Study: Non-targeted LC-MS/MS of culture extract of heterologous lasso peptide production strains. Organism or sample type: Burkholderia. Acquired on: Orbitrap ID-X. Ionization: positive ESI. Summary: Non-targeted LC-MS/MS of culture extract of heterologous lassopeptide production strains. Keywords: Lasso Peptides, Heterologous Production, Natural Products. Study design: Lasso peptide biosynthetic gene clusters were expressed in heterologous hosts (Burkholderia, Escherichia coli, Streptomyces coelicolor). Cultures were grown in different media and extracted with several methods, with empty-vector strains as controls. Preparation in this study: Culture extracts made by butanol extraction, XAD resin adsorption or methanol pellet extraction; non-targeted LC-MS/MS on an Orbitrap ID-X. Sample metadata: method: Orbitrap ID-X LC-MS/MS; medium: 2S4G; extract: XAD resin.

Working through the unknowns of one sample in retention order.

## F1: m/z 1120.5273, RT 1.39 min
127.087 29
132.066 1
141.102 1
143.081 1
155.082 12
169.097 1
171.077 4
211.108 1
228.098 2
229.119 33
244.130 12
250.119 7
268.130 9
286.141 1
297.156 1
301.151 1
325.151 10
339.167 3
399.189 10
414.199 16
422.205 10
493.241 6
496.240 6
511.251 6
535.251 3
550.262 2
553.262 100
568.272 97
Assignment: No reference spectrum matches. Formula: undetermined.

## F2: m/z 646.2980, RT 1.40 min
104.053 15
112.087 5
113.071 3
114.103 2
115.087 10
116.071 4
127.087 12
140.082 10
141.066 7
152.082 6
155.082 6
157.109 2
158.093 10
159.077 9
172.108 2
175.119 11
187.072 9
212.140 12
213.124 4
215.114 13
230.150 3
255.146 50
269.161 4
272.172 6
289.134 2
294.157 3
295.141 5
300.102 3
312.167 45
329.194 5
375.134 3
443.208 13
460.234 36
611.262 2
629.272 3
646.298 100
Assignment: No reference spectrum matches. Formula: undetermined. Small ions: 159.077 C6H11N2O3+, 158.093 C6H12N3O2+, 152.082 C7H10N3O+, 141.066 C6H9N2O2+, 140.082 C6H10N3O+, 116.071 C5H10NO2+, 115.087 C5H11N2O+, 113.071 C5H9N2O+, 112.087 C5H10N3+.

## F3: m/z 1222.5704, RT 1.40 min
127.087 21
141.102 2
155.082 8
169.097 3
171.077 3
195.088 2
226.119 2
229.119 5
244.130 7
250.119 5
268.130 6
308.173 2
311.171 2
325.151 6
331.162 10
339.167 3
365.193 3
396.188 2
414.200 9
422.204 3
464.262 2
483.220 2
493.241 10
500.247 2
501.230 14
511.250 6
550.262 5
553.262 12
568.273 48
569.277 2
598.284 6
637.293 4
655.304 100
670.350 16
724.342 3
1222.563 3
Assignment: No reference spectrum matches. Formula: undetermined.

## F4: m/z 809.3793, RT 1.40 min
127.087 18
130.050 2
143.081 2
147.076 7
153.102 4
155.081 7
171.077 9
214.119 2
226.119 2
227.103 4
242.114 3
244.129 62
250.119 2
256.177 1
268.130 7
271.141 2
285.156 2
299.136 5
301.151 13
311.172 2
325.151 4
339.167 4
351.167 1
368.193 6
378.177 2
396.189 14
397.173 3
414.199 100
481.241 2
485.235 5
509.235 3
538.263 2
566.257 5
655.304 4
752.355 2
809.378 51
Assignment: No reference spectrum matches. Formula: undetermined. Small ions: 171.077 C7H11N2O3+, 147.076 C5H11N2O3+.

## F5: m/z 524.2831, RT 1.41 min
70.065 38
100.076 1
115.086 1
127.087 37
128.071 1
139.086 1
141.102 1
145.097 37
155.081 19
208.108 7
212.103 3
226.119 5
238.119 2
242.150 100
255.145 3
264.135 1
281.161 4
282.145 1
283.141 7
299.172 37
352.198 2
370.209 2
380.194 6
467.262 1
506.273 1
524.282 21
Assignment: C23H38N7O7+; most likely C23H37N7O7 as [M+H]+. No structure assigned.
Peaks: 70.065 = C4H8N+; 145.097 = C6H13N2O2+; 208.108 = C10H14N3O2+; 226.119 = C10H16N3O3+; 242.150 = C11H20N3O3+; 281.161 = C13H21N4O3+; 283.141 = C12H19N4O4+; 299.172 = C13H23N4O4+; 380.194 = C17H26N5O5+; 524.282 = C23H38N7O7+ (precursor)

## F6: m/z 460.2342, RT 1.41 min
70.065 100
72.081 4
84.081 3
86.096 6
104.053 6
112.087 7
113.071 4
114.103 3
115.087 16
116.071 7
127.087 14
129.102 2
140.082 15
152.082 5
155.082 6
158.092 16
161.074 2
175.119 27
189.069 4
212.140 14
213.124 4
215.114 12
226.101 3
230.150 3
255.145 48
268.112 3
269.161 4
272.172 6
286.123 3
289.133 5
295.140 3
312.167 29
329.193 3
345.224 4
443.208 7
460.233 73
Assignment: C18H34N7O5S+; most likely C18H33N7O5S as [M+H]+. No structure assigned.
Structure candidates for C18H33N7O5S [M+H]+, most likely first: 0.14 CSCCC(N)C(=O)NCC(=O)N1CCCC1C(=O)NC(CCCNC(=N)N)C(=O)O (in silico); 0.03 CSCCC(NC(=O)CN)C(=O)N1CCCC1C(=O)NC(CCCN=C(N)N)C(=O)O; 0.83 other
Peaks: 70.065 = C4H8N+; 72.081 = C4H10N+; 86.096 = C5H12N+; 104.053 = C4H10NS+; 112.087 = C5H10N3+; 115.087 = C5H11N2O+; 116.071 = C5H10NO2+; 140.082 = C6H10N3O+; 152.082 = C7H10N3O+; 158.092 = C6H12N3O2+; 175.119 = C6H15N4O2+; 212.140 = C10H18N3O2+; 213.124 = C10H17N2O3+; 215.114 = C8H15N4O3+; 255.145 = C11H19N4O3+; 272.172 = C11H22N5O3+; 289.133 = C11H21N4O3S+; 312.167 = C13H22N5O4+; 345.224 = C14H29N6O4+; 443.208 = C18H31N6O5S+ (NH3 lost); 460.233 = C18H34N7O5S+ (precursor)

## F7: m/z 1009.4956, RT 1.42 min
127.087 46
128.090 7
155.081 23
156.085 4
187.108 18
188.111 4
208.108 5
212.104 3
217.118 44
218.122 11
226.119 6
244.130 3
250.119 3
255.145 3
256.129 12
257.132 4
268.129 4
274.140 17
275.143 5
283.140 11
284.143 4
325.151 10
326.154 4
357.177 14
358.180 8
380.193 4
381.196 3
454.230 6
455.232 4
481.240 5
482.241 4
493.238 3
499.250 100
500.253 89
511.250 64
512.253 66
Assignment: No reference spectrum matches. Formula: undetermined.

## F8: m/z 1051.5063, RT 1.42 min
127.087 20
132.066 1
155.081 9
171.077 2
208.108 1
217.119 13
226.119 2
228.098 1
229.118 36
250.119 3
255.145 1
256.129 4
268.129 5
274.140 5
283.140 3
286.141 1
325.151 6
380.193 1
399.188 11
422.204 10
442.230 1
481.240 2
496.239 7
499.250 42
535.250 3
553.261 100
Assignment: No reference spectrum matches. Formula: undetermined.

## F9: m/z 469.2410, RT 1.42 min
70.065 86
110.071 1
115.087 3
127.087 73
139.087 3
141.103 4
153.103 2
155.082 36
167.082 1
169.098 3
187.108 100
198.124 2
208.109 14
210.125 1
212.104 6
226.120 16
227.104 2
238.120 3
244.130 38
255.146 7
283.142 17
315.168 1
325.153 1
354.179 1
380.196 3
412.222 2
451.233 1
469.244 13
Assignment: Tentatively CC(NC(=O)C1CCCN1C(=O)CNC(=O)C(C)NC(=O)C1CCCN1C(=O)CN)C(=O)O or a related isomer (C20H32N6O7, [M+H]+).
Structure candidates for C20H32N6O7 [M+H]+, most likely first: 0.67 CC(NC(=O)C1CCCN1C(=O)CNC(=O)C(C)NC(=O)C1CCCN1C(=O)CN)C(=O)O; 0.33 other
Peaks: 70.065 = C4H8N+; 187.108 = C8H15N2O3+; 208.109 = C10H14N3O2+; 212.104 = C9H14N3O3+; 226.120 = C10H16N3O3+; 283.142 = C14H21NO5+•; 469.244 = C20H33N6O7+ (precursor)

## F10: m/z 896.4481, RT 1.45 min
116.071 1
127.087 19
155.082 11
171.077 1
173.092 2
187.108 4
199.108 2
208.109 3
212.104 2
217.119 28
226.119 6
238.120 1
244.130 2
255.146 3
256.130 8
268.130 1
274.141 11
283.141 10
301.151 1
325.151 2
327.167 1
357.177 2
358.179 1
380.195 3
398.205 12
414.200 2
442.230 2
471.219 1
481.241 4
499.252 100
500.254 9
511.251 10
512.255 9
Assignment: Tentatively NCC(=O)N1CCCC1C(=O)N1CC(O)CC1C(=O)NCC(=O)N1CCCC1C(=O)O or a related isomer (C19H29N5O7, [2M+NH4]+). Another ion of the same compound would help confirm this.
Peaks: 187.108 = C8H15N2O3+; 226.119 = C10H16N3O3+

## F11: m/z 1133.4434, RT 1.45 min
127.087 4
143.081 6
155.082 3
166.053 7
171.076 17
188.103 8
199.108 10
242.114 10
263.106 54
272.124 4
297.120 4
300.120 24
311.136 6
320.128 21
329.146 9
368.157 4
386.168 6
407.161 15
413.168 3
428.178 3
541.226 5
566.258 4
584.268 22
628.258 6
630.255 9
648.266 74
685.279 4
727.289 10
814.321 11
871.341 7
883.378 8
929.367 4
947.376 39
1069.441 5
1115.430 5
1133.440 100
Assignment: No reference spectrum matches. Formula: undetermined. Small ions: 171.076 C7H11N2O3+, 143.081 C6H11N2O2+.

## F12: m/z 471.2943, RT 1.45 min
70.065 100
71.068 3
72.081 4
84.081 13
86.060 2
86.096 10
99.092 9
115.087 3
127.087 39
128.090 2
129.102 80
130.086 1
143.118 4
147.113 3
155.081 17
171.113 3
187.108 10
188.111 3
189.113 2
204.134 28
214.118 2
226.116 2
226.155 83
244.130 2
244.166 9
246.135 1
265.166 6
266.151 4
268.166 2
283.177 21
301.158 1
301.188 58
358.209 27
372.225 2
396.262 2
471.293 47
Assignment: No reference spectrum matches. Formula: undetermined. Small ions: 129.102 C6H13N2O+, 99.092 C5H11N2+, 86.096 C5H12N+, 84.081 C5H10N+, 70.065 C4H8N+. Possible markers: 70.065 (proline immonium).

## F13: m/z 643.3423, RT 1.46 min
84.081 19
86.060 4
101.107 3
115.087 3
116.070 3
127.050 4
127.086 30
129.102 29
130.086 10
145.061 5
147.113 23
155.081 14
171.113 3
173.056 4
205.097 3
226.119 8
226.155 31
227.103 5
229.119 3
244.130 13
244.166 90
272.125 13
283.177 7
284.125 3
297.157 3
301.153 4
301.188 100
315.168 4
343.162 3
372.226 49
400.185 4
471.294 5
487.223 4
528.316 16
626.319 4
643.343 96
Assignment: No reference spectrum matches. Formula candidates: C27H47N8O10+ 0.29. Small ions: 147.113 C6H15N2O2+, 145.061 C5H9N2O3+, 130.086 C6H12NO2+, 129.102 C6H13N2O+, 84.081 C5H10N+. Possible markers: 84.081 (lysine or pipecolate immonium).

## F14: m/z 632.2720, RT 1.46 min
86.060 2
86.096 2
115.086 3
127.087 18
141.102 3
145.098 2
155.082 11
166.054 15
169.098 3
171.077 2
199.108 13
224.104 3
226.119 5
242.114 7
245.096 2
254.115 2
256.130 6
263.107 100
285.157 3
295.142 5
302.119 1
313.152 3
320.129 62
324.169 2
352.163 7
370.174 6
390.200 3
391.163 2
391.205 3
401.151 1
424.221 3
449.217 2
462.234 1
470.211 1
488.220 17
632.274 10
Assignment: Tentative composition C33H38N5O8+.
Peaks: 166.054 = C11H6N2+•; 199.108 = C9H15N2O3+; 226.119 = C10H16N3O3+; 242.114 = C10H16N3O4+; 256.130 = C11H18N3O4+; 263.107 = C18H15O2+; 320.129 = C20H18NO3+; 488.220 = C28H30N3O5+; 632.274 = C33H38N5O8+ (precursor)

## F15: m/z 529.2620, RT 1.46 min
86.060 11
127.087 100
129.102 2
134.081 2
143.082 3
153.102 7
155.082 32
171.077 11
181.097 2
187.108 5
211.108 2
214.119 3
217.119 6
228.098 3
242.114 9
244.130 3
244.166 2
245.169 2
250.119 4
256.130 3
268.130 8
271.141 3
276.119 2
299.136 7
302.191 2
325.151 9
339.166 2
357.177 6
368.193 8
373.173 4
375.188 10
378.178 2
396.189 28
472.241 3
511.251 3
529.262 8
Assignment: Tentative composition C22H37N6O9+. Another ion of the same compound would help confirm this.
Peaks: 86.060 = C4H8NO+; 153.102 = C8H13N2O+; 171.077 = C7H11N2O3+; 187.108 = C8H15N2O3+; 242.114 = C10H16N3O4+; 268.130 = C12H18N3O4+; 299.136 = C12H19N4O5+; 325.151 = C14H21N4O5+; 357.177 = C15H25N4O6+; 375.188 = C15H27N4O7+; 396.189 = C17H26N5O6+; 529.262 = C22H37N6O9+ (precursor)

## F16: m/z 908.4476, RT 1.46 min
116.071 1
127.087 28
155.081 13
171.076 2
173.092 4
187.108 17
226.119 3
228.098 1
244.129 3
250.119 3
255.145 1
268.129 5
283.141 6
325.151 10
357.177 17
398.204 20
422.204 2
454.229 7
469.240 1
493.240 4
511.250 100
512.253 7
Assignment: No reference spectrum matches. Formula: undetermined.
